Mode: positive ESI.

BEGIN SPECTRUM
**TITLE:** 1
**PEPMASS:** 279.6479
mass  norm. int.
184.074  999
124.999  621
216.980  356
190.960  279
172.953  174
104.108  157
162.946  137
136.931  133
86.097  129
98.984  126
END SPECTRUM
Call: Unassigned. It comes off at 375 s.

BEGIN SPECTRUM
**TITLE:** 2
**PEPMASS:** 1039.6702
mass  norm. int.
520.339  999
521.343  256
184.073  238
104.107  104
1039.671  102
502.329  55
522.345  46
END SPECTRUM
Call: Tentative composition C52H101N2O14P2+. Some main peaks are unassigned, so the spectrum may be mixed. It comes off at 381 s.

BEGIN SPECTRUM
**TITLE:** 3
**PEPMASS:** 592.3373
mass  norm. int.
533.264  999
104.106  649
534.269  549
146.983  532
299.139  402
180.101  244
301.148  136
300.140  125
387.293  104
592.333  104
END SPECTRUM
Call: Precursor loses C3H9N to 533.264. A weak lead: LPC 22:5, C30H52NO7P, [M+Na]+. (p = 0.52). It comes off at 391 s.

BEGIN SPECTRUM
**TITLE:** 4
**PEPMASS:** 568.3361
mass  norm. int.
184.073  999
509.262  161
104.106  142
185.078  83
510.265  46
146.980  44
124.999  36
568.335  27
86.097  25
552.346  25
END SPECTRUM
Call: Precursor loses C3H9N to 509.262. Assigned ions: 184.073 C5H15NO4P+, 104.106 C5H14NO+. Likely the lipid LPC 22:6 (C30H50NO7P, [M+H]+). (p = 0.82). It comes off at 397 s.

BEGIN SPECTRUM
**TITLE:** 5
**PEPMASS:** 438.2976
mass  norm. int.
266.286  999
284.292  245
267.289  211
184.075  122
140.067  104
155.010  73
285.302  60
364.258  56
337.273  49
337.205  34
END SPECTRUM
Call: A weak lead: LPE O-16:1, C21H44NO6P, [M+H]+. A better scan would help confirm this. (p = 0.67). It comes off at 398 s.

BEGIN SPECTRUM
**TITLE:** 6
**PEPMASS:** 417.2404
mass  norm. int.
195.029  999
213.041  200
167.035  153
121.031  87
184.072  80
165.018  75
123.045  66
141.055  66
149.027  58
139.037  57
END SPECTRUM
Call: Tentative composition C21H38O6P+. Another ion of the same compound would help confirm this. It comes off at 402 s.

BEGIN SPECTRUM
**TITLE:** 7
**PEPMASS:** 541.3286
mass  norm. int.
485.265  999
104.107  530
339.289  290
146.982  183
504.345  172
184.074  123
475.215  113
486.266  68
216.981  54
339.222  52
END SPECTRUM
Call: Precursor loses C4H8 to 485.265. Fragments with one fitting formula: 104.107 C5H14NO+. It comes off at 403 s.

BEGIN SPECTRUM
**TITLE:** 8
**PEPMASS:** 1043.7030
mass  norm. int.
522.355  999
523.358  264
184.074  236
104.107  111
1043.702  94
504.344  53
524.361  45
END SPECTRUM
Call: Peaks explained: 504.344 C26H51NO6P+, 184.074 C5H15NO4P+, 104.107 C5H14NO+. The ion is C52H105N2O14P2+. Some main peaks are unassigned, so the spectrum may be mixed. It comes off at 404 s.

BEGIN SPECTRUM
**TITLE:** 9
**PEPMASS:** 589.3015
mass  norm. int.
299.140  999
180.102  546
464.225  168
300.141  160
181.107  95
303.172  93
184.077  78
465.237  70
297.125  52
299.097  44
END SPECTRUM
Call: Peaks explained: 464.225 C31H30NO3+, 303.172 C17H23N2O3+, 299.140 C17H19N2O3+, 180.102 C10H14NO2+. Tentatively C=CC1=C(C)C(Cc2[nH]c(Cc3[nH]c(C=C4NC(=O)C(C)=C4CC)c(C)c3CCC(=O)O)c(CCC(=O)O)c2C)NC1=O or a related isomer (C33H40N4O6, [M+H]+). Likely class: Tetrapyrroles and derivatives. (p = 0.51). It comes off at 407 s.

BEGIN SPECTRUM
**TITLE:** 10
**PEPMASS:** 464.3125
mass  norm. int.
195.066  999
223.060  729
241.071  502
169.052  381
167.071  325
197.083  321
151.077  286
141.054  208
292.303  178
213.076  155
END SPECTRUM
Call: Tentative composition C23H47NO6P+. A better scan would help confirm this. It comes off at 408 s.

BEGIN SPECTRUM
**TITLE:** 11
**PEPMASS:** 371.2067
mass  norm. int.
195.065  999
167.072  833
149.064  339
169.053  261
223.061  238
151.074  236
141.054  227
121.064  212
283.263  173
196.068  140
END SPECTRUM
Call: Unassigned. It comes off at 410 s.

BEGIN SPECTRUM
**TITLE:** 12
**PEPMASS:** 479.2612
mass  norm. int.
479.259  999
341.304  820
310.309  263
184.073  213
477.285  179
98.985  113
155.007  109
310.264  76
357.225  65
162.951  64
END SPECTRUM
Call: The ion is C24H40NaO8+. Another ion of the same compound would help confirm this. Some main peaks are unassigned, so the spectrum may be mixed. It comes off at 420 s.

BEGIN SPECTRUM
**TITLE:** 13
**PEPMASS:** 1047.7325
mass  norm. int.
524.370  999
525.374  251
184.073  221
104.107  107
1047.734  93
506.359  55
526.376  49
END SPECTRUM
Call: Main product ions: 184.073 C5H15NO4P+, 104.107 C5H14NO+. The ion is C52H109N2O14P2+. Some main peaks are unassigned, so the spectrum may be mixed. It comes off at 435 s.

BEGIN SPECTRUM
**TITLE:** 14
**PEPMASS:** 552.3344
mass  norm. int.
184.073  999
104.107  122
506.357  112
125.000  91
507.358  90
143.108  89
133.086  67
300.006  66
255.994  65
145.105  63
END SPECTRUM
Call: Main product ions: 184.073 C5H15NO4P+, 133.086 C6H13O3+, 125.000 C2H6O4P+, 104.107 C5H14NO+. A weak lead: LPC 18:2;O2, C26H50NO9P, [M+H]+. (p = 0.70). It comes off at 437 s.

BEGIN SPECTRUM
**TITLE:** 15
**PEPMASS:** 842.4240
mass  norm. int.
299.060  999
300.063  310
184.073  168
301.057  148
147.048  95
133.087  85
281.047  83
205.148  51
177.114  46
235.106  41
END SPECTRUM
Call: Reads as siloxane background ion. (p = 0.95). It comes off at 440 s.

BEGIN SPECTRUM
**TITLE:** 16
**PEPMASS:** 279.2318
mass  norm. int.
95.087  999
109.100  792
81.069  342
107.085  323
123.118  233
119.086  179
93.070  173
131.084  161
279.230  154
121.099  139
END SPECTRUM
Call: The ion is C18H31O2+. A better scan would help confirm this. It comes off at 451 s.

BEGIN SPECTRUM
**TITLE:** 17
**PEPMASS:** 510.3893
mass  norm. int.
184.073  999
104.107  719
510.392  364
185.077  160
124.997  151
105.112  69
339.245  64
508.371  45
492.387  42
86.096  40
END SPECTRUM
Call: Fragments: 184.073 C5H15NO4P+, 104.107 C5H14NO+. Likely the lipid LPC O-18:0 (C26H56NO6P, [M+H]+). (p = 0.75). It comes off at 452 s.

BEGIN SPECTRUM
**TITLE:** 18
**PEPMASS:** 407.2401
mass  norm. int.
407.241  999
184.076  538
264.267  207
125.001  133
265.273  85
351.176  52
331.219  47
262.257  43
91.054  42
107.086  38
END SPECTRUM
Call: Fragments with one fitting formula: 107.086 C8H11+, 91.054 C7H7+. It comes off at 465 s.

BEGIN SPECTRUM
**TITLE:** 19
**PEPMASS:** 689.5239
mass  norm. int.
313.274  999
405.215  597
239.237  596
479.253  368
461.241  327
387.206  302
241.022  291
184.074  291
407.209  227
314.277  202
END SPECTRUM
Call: Tentative composition C37H74N2O7P+. A better scan would help confirm this. (p = 0.71). It comes off at 468 s.

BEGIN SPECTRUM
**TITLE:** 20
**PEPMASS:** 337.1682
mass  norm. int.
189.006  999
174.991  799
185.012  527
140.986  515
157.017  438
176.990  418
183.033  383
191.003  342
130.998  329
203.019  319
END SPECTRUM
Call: Reads as metal adduct ion. (p = 0.71). It comes off at 474 s.

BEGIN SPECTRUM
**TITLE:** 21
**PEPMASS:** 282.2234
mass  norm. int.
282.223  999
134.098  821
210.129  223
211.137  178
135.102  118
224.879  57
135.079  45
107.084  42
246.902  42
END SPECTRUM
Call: Assigned ions: 210.129 C15H16N+, 134.098 C9H12N+. [M+H]+ of C20H27N; best candidate, uncertain: N-phenyl-4-(2,4,4-trimethylpentan-2-yl)aniline, CC(C)(C)CC(C)(C)c1ccc(Nc2ccccc2)cc1. (p = 0.57). It comes off at 488 s.
Ranked candidates for C20H27N [M+H]+: N-phenyl-4-(2,4,4-trimethylpentan-2-yl)aniline, CC(C)(C)CC(C)(C)c1ccc(Nc2ccccc2)cc1 0.57 | DBDPA, CC(C)(C)c1ccc(Nc2ccc(C(C)(C)C)cc2)cc1 0.10 | 4-(2-methylheptan-2-yl)-N-phenylaniline, CCCCCC(C)(C)c1ccc(Nc2ccccc2)cc1 0.06 | something else 0.27

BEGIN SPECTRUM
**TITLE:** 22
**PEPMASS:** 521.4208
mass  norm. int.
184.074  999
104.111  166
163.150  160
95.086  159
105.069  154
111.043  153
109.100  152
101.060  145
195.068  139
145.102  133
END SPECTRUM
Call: Fragments with one fitting formula: 145.102 C11H13+, 95.086 C7H11+. It comes off at 496 s.

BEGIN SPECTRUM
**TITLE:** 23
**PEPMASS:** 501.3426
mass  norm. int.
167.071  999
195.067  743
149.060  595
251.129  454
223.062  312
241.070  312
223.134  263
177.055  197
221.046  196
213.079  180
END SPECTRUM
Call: Tentative composition C27H49O8+. Another ion of the same compound would help confirm this. (p = 0.71). It comes off at 498 s.

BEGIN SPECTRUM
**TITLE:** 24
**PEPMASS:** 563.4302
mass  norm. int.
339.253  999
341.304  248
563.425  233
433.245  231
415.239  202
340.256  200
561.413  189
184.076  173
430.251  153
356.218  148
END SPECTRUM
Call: Tentative composition C32H60NaO6+. A better scan would help confirm this. It comes off at 505 s.

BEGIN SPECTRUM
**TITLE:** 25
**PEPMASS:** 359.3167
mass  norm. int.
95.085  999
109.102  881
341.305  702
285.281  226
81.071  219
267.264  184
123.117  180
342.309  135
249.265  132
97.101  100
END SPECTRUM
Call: Fragments: 109.102 C8H13+, 95.085 C7H11+. Likely the lipid MG 18:0 (C21H42O4, [M+H]+). (p = 0.83). It comes off at 506 s.

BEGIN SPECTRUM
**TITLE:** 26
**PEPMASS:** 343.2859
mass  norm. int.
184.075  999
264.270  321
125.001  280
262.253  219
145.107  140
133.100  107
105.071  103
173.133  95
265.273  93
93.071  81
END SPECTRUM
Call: Fragments with one fitting formula: 105.071 C8H9+. It comes off at 515 s.

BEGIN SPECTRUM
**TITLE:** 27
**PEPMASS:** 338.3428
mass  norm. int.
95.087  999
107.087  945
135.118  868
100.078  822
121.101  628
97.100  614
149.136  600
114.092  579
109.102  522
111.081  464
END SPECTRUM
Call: Fragment formulas: 135.118 C10H15+, 121.101 C9H13+, 97.100 C7H13+, 95.087 C7H11+. C22H44NO+; most likely C22H43NO as [M+H]+. No structure assigned. (p = 0.95). It comes off at 546 s.

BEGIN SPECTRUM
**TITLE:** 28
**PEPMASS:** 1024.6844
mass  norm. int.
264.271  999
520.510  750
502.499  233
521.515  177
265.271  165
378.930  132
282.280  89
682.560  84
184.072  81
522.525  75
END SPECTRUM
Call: Tentatively iGb3Cer d18:1/16:0, CCCCCCCCCCCCCC=CC(O)C(COC1OC(CO)C(OC2OC(CO)C(O)C(OC3OC(CO)C(O)C(O)C3O)C2O)C(O)C1O)NC(=O)CCCCCCCCCCCCCCC or a related isomer (C52H97NO18, [M+H]+). A better scan would help confirm this. (p = 0.52). It comes off at 547 s.
Ranked candidates for C52H97NO18 [M+H]+: CCCCCCCCCCCCCC=CC(O)C(COC1OC(CO)C(OC2OC(CO)C(OC3OC(CO)C(O)C(O)C3O)C(O)C2O)C(O)C1O)NC(=O)CCCCCCCCCCCCCCC 0.18 | iGb3Cer d18:1/16:0, CCCCCCCCCCCCCC=CC(O)C(COC1OC(CO)C(OC2OC(CO)C(O)C(OC3OC(CO)C(O)C(O)C3O)C2O)C(O)C1O)NC(=O)CCCCCCCCCCCCCCC 0.09 | CCCCCCCCCCCCCC=CC(O)C(COC1OC(COC2OC(COC3OC(CO)C(O)C(O)C3O)C(O)C(O)C2O)C(O)C(O)C1O)NC(=O)CCCCCCCCCCCCCCC 0.06 | something else 0.67

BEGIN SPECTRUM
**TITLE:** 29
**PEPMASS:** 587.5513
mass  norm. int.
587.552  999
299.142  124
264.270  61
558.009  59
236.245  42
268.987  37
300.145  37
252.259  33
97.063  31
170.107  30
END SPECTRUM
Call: The ion is C36H72N2NaO2+. Another ion of the same compound would help confirm this. It comes off at 558 s.

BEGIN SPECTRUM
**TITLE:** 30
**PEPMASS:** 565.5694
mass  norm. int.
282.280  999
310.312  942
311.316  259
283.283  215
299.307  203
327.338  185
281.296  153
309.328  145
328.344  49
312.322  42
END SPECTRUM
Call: Main product ions: 310.312 C20H40NO+, 282.280 C18H36NO+. [M+H]+ of C36H72N2O2; probably N-[2-(hexadecanoylamino)ethyl]octadecanamide, CCCCCCCCCCCCCCCCCC(=O)NCCNC(=O)CCCCCCCCCCCCCCC or a near isomer. (p = 0.73). It comes off at 561 s.
Ranked candidates for C36H72N2O2 [M+H]+: N-[2-(hexadecanoylamino)ethyl]octadecanamide, CCCCCCCCCCCCCCCCCC(=O)NCCNC(=O)CCCCCCCCCCCCCCC 0.73 | something else 0.27

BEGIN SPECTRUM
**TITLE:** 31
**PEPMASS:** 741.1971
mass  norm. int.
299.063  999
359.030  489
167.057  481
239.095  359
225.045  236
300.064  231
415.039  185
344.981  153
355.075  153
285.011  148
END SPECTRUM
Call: Reads as siloxane background ion. (p = 0.95). It comes off at 582 s.

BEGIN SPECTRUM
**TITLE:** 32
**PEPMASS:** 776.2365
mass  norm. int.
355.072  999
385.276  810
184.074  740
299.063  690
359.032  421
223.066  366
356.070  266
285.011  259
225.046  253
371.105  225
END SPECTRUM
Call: Reads as siloxane background ion. (p = 0.95). It comes off at 582 s.

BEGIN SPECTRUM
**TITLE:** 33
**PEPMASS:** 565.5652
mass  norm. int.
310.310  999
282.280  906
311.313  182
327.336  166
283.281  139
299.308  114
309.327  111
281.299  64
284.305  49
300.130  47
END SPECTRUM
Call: Assigned ions: 310.310 C20H40NO+, 282.280 C18H36NO+. [M+H]+ of C36H72N2O2; probably N-[2-(hexadecanoylamino)ethyl]octadecanamide, CCCCCCCCCCCCCCCCCC(=O)NCCNC(=O)CCCCCCCCCCCCCCC or a near isomer. (p = 0.73). It comes off at 593 s.
Ranked candidates for C36H72N2O2 [M+H]+: N-[2-(hexadecanoylamino)ethyl]octadecanamide, CCCCCCCCCCCCCCCCCC(=O)NCCNC(=O)CCCCCCCCCCCCCCC 0.73 | something else 0.27

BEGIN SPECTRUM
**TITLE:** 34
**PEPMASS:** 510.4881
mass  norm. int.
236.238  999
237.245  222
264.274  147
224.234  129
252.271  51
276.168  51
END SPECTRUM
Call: Likely the lipid Cer 32:1;O2 (C32H63NO3, [M+H]+). (p = 0.83). It comes off at 598 s.

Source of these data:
Organism: Homo sapiens
Acquired on: maXis
Study design: Plasma from patients with Staphylococcus aureus infection was profiled by untargeted LC-MS/MS to find infection biomarkers.
Material: plasma
Study: S aureus infection biomarkers
Tags: GNPS, Metabolomics, plasma, human
MassIVE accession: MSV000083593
